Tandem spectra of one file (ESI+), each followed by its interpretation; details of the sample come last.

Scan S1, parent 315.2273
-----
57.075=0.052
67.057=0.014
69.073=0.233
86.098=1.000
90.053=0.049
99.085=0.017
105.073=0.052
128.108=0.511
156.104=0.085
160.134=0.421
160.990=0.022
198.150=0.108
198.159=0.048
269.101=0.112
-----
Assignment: Ion formula probably C16H31N2O4+. A better scan would help confirm this. Some main peaks are unassigned, so the spectrum may be mixed. It comes off at 1233 s.

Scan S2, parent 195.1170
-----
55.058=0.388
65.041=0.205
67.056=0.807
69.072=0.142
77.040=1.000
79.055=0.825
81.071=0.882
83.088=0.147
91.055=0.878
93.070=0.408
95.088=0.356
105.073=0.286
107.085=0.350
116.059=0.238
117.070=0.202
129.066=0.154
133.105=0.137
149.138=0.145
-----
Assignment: Ion formula probably C15H15+. It comes off at 1234 s.
Peak formulas, by exact mass: 117.070 C9H9+; 107.085 C8H11+; 93.070 C7H9+; 91.055 C7H7+; 81.071 C6H9+; 79.055 C6H7+; 77.040 C6H5+

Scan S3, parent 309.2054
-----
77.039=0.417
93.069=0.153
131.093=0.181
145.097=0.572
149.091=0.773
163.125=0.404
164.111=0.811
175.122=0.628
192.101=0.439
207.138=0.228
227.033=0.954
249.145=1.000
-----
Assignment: Low-mass fragments fit 77.039 C6H5+. It comes off at 1234 s.

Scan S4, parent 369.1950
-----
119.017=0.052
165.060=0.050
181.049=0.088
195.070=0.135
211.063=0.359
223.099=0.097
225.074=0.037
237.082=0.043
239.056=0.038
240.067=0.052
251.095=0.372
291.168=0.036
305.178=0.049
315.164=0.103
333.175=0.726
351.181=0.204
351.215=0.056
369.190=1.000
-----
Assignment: Mass differences fit 2 H2O to 333.175, 3 H2O to 315.164. Formula candidates: C17H29N4O3S+ (80% of fragment height). It comes off at 1235 s.

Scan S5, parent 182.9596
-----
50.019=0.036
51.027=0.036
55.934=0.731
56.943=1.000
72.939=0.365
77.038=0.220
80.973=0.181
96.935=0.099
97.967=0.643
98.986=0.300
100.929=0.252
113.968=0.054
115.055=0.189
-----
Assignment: Likely inorganic or metal-containing ion. It comes off at 1239 s.

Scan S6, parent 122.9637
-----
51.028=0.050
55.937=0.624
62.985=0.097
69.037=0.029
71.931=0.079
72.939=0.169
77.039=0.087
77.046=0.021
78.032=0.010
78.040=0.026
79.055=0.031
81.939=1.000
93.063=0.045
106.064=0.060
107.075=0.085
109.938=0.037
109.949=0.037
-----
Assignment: Likely inorganic or metal-containing ion. It comes off at 1240 s.

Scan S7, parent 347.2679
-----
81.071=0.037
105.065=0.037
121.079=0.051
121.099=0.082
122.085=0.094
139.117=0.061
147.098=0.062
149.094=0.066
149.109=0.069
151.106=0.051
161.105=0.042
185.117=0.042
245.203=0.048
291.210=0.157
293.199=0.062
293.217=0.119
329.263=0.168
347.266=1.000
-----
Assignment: Low-mass fragments fit 105.065 C3H9N2O2+, 81.071 C6H9+. It comes off at 1244 s.

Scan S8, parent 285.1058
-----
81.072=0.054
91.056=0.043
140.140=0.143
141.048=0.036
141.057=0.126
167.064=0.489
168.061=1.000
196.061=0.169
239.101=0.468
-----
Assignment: The ion is C15H14N3O3+. The selected precursor is its M+1 isotope peak. It comes off at 1249 s.

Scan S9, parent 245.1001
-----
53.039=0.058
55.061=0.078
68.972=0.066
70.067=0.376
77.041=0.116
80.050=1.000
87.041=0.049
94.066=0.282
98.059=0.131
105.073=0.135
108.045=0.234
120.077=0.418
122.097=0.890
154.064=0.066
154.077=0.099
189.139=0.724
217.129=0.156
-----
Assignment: Low-mass fragments fit 122.097 C8H12N+, 108.045 C6H6NO+, 80.050 C5H6N+, 53.039 C4H5+. It comes off at 1250 s.

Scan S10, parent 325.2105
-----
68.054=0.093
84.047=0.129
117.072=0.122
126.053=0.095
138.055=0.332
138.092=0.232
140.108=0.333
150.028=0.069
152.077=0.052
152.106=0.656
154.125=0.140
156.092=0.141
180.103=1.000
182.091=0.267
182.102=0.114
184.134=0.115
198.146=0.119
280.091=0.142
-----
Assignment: Low-mass fragments fit 140.108 C8H14NO+. Formula candidates: C17H29N2O4+ (45% of fragment height). It comes off at 1251 s.

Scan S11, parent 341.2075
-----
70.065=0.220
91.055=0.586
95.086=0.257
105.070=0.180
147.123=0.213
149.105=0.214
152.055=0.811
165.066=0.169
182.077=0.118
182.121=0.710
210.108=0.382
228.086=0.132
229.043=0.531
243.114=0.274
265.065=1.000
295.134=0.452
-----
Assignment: Low-mass fragments fit 105.070 C8H9+, 95.086 C7H11+, 91.055 C7H7+, 70.065 C4H8N+. Often a marker: 91.055 (benzyl or tropylium), 70.065 (proline immonium); isomers are possible. It comes off at 1251 s.

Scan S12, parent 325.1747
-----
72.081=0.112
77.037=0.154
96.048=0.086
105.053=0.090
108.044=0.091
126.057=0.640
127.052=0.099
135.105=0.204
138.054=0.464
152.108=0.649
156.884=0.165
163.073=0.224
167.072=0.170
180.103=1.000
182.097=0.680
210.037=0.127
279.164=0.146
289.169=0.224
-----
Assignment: Low-mass fragments fit 152.108 C9H14NO+, 72.081 C4H10N+. It comes off at 1252 s.

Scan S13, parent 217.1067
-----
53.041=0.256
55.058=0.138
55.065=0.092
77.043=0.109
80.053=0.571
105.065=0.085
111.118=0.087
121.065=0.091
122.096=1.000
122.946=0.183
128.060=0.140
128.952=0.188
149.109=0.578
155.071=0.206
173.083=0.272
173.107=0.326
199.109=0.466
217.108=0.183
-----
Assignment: Ion formula probably C10H17O5+. This spectrum alone may not be enough to confirm it. Some main peaks are unassigned, so the spectrum may be mixed. It comes off at 1252 s.

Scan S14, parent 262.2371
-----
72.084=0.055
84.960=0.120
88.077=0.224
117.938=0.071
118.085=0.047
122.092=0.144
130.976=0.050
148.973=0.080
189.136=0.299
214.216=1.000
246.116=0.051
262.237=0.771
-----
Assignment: Likely formula C14H31NO3 ([M+H]+, ion C14H32NO3+). A better scan would help confirm this. It comes off at 1252 s.
Peak formulas, by exact mass: 262.237 C14H32NO3+ (precursor); 214.216 C13H28NO+; 88.077 C4H10NO+
Candidates for C14H31NO3 [M+H]+, with the chance of each: 0.28 N,N-bis(2-hydroxyethyl)decan-1-amine oxide, CCCCCCCCCC[N+]([O-])(CCO)CCO; 0.72 not listed

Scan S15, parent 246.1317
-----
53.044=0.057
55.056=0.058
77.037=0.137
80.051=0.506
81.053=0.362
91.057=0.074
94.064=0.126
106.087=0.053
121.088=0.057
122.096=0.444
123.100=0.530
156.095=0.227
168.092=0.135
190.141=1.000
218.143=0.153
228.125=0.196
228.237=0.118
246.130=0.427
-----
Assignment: The ion is C14H17N2O2+. The selected precursor is its M+1 isotope peak. It comes off at 1254 s.

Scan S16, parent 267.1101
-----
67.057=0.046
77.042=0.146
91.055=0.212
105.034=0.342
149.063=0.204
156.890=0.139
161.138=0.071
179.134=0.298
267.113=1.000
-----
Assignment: The ion is C14H16N2NaO2+. This ion alone may not settle the call. It comes off at 1254 s.

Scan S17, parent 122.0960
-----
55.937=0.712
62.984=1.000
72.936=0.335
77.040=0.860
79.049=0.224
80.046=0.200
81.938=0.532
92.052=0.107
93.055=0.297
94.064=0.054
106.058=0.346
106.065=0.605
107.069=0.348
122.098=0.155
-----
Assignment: Likely formula C8H11N ([M+H]+, ion C8H12N+). Some main peaks are unassigned, so the spectrum may be mixed. It comes off at 1254 s.

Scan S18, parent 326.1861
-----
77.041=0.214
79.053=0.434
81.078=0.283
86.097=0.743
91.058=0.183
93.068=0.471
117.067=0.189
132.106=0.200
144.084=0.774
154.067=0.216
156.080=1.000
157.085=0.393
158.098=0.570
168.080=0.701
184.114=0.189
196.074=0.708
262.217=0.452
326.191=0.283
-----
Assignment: Ion formula probably C19H24N3O2+. It comes off at 1259 s.

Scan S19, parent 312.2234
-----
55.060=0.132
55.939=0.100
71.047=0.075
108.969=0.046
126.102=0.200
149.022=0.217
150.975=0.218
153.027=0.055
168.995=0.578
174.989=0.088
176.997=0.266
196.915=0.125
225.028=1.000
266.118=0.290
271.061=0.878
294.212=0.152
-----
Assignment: Ion formula probably C18H31O4+. The selected precursor is its M+1 isotope peak. It comes off at 1261 s.

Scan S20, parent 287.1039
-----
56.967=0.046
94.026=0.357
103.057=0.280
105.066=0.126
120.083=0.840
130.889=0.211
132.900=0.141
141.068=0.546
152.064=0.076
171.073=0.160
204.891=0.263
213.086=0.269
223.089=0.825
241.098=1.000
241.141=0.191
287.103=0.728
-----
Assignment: Mass differences fit CH2O2 to 241.098, CH2O2 + H2O to 223.089. It comes off at 1262 s.

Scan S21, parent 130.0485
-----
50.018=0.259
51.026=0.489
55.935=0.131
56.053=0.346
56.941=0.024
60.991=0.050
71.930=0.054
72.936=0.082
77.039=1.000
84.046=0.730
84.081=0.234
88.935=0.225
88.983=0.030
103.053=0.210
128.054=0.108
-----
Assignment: The ion is C5H8NO3+. Some main peaks are unassigned, so the spectrum may be mixed. It comes off at 1263 s.

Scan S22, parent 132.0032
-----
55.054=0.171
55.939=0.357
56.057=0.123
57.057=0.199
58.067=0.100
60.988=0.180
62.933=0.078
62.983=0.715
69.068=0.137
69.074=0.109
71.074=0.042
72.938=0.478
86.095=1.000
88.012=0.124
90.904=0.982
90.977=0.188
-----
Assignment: Likely inorganic or metal-containing ion. It comes off at 1264 s.

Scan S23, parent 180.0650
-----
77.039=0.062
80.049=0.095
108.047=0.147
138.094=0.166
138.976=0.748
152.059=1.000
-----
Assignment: Low-mass fragments fit 80.049 C5H6N+, 77.039 C6H5+. It comes off at 1264 s.

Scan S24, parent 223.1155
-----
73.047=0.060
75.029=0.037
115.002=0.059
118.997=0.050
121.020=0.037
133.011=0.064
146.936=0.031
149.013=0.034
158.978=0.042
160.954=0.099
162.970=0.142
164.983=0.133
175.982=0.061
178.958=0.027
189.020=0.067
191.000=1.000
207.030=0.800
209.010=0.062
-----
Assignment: Likely siloxane background ion. It comes off at 1266 s.

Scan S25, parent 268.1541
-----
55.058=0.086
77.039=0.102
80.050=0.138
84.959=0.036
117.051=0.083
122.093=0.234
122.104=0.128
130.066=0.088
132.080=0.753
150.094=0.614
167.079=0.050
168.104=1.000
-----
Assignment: Low-mass fragments fit 80.050 C5H6N+, 77.039 C6H5+. It comes off at 1270 s.

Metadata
Source given for the study: vinegar
MS platform: Agilent 5977B,  TripleTOF5600
Material: commercial vinegar
Data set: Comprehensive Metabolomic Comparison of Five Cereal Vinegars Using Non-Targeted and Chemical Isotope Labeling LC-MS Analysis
